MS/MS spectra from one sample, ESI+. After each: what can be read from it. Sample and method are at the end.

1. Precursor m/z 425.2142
95.0853(19) C7H11+
97.0649(30) C6H9O+
109.1004(40) C8H13+
123.0413(33)
123.0798(77)
123.1163(28) C9H15+
124.0859(100)
137.0966(26)
139.0740(23) C8H11O2+
163.1108(24) C11H15O+
165.0903(30) C10H13O2+
179.1055(36) C11H15O2+
181.0822(30)
193.0837(33)
195.1005(24)
221.1129(21) C11H18NaO3+
235.1303(27) C12H20NaO3+
237.1089(20)
293.1349(28) C14H22NaO5+
295.1514(34)
423.2235(19)
425.2133(20) precursor
-> Likely formula C20H34O8 ([M+Na]+, ion C20H34NaO8+). A better scan would help confirm this. RT 10.6 min.

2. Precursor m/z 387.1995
95.0861(16) C7H11+
97.0648(35) C6H9O+
107.0855(18) C8H11+
109.0645(28) C7H9O+
109.1005(17) C8H13+
119.0852(13) C9H11+
121.1010(25) C9H13+
123.0413(44)
123.0797(64)
123.1167(14) C9H15+
124.0848(13)
125.0579(14)
137.0958(17) C9H13O+
139.0746(23) C8H11O2+
165.0912(16) C10H13O2+
169.0832(13) C7H14NaO3+
181.0841(19)
183.0628(40) C7H12NaO4+
197.0781(14)
255.1210(100)
256.1268(13)
387.1993(38) precursor
-> Likely formula C17H32O8 ([M+Na]+, ion C17H32NaO8+). A better scan would help confirm this. RT 10.7 min.

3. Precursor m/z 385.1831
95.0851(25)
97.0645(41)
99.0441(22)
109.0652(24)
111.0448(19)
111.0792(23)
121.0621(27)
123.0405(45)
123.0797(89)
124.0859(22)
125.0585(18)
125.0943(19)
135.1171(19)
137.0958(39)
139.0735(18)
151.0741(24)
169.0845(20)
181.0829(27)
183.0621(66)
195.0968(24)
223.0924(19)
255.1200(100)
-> Fragments with one fitting formula: 137.0958 C9H13O+, 99.0441 C5H7O2+, 97.0645 C6H9O+, 95.0851 C7H11+. RT 10.7 min.

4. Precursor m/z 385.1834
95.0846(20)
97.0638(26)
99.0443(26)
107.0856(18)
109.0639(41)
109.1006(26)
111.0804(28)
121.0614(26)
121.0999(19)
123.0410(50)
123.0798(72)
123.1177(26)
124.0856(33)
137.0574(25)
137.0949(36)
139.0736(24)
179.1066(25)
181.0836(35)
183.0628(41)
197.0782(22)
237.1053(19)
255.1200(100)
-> Fragments with one fitting formula: 111.0804 C7H11O+, 109.1006 C8H13+, 109.0639 C7H9O+, 107.0856 C8H11+, 95.0846 C7H11+. RT 10.8 min.

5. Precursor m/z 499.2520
95.0846(22) C7H11+
97.0639(36) C6H9O+
99.0434(24) C5H7O2+
109.1001(21) C8H13+
113.0586(22) C6H9O2+
121.0993(22)
123.0411(58)
123.0798(78)
124.0863(100)
137.0581(30)
137.0947(31) C9H13O+
139.0740(27) C8H11O2+
177.0877(25) C9H14NaO2+
179.1044(35) C9H16NaO2+
181.0841(52)
183.0636(23) C9H11O4+
195.0982(31)
197.0787(28)
223.0950(24) C12H15O4+
235.1322(21) C14H19O3+
237.1105(29)
255.1186(29)
-> Best ion formula, uncertain: C23H40NaO10+. RT 10.8 min.

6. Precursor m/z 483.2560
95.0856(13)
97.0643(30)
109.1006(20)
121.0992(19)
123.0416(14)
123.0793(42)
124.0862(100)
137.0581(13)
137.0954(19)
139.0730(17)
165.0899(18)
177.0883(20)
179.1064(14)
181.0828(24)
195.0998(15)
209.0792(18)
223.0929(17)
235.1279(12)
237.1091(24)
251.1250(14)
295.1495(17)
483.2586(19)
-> Fragments with one fitting formula: 137.0954 C9H13O+, 124.0862 C6H10N3+, 109.1006 C8H13+, 97.0643 C6H9O+, 95.0856 C7H11+. RT 10.8 min.

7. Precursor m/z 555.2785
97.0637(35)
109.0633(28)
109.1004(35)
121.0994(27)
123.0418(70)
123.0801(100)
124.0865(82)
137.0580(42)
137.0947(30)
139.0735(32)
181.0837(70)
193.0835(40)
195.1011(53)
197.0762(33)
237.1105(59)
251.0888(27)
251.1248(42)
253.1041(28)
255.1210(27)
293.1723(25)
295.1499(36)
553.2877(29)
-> Fragments with one fitting formula: 124.0865 C6H10N3+, 109.1004 C8H13+. RT 10.8 min.

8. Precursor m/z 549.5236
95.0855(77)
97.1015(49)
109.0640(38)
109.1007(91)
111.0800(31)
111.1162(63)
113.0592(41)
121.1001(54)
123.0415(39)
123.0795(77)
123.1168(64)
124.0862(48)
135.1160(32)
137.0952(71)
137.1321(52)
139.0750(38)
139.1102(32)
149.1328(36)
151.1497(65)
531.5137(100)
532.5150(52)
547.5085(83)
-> Fragments with one fitting formula: 139.0750 C8H11O2+, 137.1321 C10H17+, 137.0952 C9H13O+, 135.1160 C10H15+, 124.0862 C6H10N3+, 123.1168 C9H15+, 121.1001 C9H13+, 113.0592 C6H9O2+, 111.1162 C8H15+, 111.0800 C7H11O+, 109.1007 C8H13+, 109.0640 C7H9O+, 95.0855 C7H11+. RT 10.9 min.

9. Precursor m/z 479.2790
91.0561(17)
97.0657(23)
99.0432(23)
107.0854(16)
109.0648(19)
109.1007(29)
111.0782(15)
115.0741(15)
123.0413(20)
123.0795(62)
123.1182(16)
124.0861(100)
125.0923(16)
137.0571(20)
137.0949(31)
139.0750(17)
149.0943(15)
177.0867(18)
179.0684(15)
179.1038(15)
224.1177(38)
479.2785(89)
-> Fragments with one fitting formula: 139.0750 C8H11O2+, 124.0861 C6H10N3+, 109.1007 C8H13+, 109.0648 C7H9O+, 107.0854 C8H11+, 99.0432 C5H7O2+. RT 11.0 min.

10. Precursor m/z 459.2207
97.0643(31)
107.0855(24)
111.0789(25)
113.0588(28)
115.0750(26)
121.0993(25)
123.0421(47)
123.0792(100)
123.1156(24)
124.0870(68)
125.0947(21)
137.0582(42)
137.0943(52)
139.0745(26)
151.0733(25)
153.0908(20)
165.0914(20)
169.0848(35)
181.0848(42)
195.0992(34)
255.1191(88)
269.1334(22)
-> Fragments with one fitting formula: 153.0908 C9H13O2+, 115.0750 C6H11O2+, 113.0588 C6H9O2+, 107.0855 C8H11+, 97.0643 C6H9O+. RT 11.0 min.

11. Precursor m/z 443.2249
97.0635(44) C6H9O+
99.0441(27) C5H7O2+
109.0648(31) C7H9O+
109.1012(32) C8H13+
111.0791(26) C7H11O+
121.0635(24) C8H9O+
121.1011(25) C9H13+
123.0411(83)
123.0800(100)
123.1157(23) C9H15+
124.0864(92)
137.0576(34)
137.0960(65) C9H13O+
165.0895(25) C10H13O2+
179.1045(25)
183.0624(30) C7H12NaO4+
195.0990(26)
209.0773(24)
235.1301(25) C12H20NaO3+
237.1082(40)
237.1465(33) C14H21O3+
255.1193(38)
-> Best ion formula, uncertain: C20H36NaO9+. A better scan would help confirm this. RT 11.1 min.

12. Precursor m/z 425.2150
101.0598(19) C5H9O2+
109.0998(21) C8H13+
121.1011(23) C9H13+
123.0410(36)
123.0798(64)
123.1164(26) C9H15+
124.0866(100)
135.1171(13) C10H15+
137.0565(19)
137.0941(16)
149.0962(18) C10H13O+
163.0725(16) C8H12NaO2+
165.0896(21) C10H13O2+
169.0853(13) C9H13O3+
179.1055(18) C11H15O2+
183.0619(15) C7H12NaO4+
195.0984(22)
237.1100(23)
251.1258(13) C14H19O4+
255.1202(19)
295.1522(18) C16H23O5+
425.2187(19)
-> Likely formula C20H34O8 ([M+Na]+, ion C20H34NaO8+). A better scan would help confirm this. RT 11.2 min.

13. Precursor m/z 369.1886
95.0864(32)
97.0639(38) C6H9O+
107.0846(24) C8H11+
109.0633(22) C7H9O+
109.1014(34) C8H13+
111.0802(22) C7H11O+
113.0589(23) C6H9O2+
119.0863(39)
121.0628(25) C6H10NaO+
121.1008(59) C9H13+
123.0409(46)
123.0795(100)
124.0856(53)
135.0788(19)
137.0946(36) C9H13O+
139.0744(21) C8H11O2+
161.1326(22) C12H17+
181.0827(29)
183.0621(26) C7H12NaO4+
209.0791(28)
223.0933(20) C10H16NaO4+
369.1880(22) precursor
-> Best ion formula, uncertain: C17H30NaO7+. Another ion of the same compound would help confirm this. RT 11.2 min.

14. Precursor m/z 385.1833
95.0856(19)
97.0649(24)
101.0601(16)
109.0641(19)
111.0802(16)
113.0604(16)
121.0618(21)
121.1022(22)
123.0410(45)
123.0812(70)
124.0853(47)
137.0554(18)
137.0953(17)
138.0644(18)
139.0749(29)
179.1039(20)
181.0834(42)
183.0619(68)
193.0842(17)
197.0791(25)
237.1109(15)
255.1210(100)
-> Fragments with one fitting formula: 139.0749 C8H11O2+, 137.0953 C9H13O+, 111.0802 C7H11O+, 109.0641 C7H9O+, 97.0649 C6H9O+, 95.0856 C7H11+. RT 11.2 min.

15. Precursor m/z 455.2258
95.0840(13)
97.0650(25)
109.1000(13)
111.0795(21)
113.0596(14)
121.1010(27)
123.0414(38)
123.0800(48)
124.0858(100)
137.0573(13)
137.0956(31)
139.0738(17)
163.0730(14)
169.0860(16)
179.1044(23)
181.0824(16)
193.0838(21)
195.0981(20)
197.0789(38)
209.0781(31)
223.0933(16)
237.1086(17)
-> Fragments with one fitting formula: 137.0956 C9H13O+, 124.0858 C6H10N3+, 121.1010 C9H13+, 113.0596 C6H9O2+, 97.0650 C6H9O+. RT 11.3 min.

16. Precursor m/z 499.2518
97.0639(21) C6H9O+
121.1015(21) C9H13+
123.0408(70)
123.0801(83)
124.0853(100)
125.0931(23) C6H14NaO+
137.0574(19)
137.0945(24) C9H13O+
139.0734(23)
163.0735(24)
169.0847(26) C9H13O3+
179.0679(20) C8H12NaO3+
179.1036(21) C9H16NaO2+
181.0822(45)
193.0825(19) C9H14NaO3+
195.0997(39)
197.0779(28)
235.1298(25) C12H20NaO3+
237.1120(24)
253.1068(23) C13H17O5+
255.1214(41)
309.1644(21)
-> Best ion formula, uncertain: C23H40NaO10+. RT 11.3 min.

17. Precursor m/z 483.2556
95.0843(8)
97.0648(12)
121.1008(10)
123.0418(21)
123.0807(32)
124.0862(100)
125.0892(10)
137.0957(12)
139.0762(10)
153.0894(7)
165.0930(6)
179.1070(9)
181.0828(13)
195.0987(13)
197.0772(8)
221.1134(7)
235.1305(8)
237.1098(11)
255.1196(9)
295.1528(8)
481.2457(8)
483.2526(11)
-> Fragments with one fitting formula: 137.0957 C9H13O+, 124.0862 C6H10N3+, 121.1008 C9H13+, 97.0648 C6H9O+. RT 11.4 min.

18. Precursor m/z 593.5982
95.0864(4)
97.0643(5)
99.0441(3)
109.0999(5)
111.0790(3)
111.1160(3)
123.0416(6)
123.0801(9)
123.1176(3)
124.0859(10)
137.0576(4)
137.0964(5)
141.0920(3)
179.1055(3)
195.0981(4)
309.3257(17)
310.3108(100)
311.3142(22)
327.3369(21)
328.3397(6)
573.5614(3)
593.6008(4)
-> Best ion formula, uncertain: C38H77N2O2+. A better scan would help confirm this. RT 11.4 min.

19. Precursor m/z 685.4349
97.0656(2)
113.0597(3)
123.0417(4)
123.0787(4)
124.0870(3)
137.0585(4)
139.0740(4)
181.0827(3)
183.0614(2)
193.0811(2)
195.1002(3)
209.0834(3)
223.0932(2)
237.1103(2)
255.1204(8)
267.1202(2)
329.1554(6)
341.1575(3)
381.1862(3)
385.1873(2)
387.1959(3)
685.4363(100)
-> Fragments with one fitting formula: 113.0597 C6H9O2+. RT 11.5 min.

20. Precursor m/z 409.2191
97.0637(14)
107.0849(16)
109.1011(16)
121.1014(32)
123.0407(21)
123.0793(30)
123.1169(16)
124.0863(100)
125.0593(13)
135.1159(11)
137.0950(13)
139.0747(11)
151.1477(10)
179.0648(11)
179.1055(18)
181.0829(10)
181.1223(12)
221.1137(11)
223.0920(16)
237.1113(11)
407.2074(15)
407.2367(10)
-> Fragments with one fitting formula: 151.1477 C11H19+, 135.1159 C10H15+, 125.0593 C7H9O2+, 124.0863 C6H10N3+, 123.1169 C9H15+, 109.1011 C8H13+, 107.0849 C8H11+. RT 11.5 min.

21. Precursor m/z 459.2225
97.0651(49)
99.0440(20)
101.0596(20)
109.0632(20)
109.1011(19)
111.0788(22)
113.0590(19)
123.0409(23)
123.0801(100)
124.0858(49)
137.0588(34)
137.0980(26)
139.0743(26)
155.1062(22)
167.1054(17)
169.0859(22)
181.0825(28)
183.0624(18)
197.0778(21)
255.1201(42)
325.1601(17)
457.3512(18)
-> Fragments with one fitting formula: 155.1062 C9H15O2+, 113.0590 C6H9O2+, 109.1011 C8H13+, 101.0596 C5H9O2+, 99.0440 C5H7O2+. RT 11.6 min.

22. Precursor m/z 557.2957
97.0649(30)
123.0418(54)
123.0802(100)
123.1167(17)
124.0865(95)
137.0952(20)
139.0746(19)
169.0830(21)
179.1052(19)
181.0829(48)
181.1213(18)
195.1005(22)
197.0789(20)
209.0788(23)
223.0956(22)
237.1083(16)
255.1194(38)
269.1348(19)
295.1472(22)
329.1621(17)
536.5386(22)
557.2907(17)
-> Fragments with one fitting formula: 137.0952 C9H13O+, 124.0865 C6H10N3+, 123.1167 C9H15+, 97.0649 C6H9O+. RT 11.6 min.

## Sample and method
Organism listed for the study: Homo sapiens
MS platform: maXis
Extract: ethanol
Method: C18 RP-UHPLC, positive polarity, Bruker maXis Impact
Data set: CIAO C18-LC-MS/MS Positive Polarity
Accession: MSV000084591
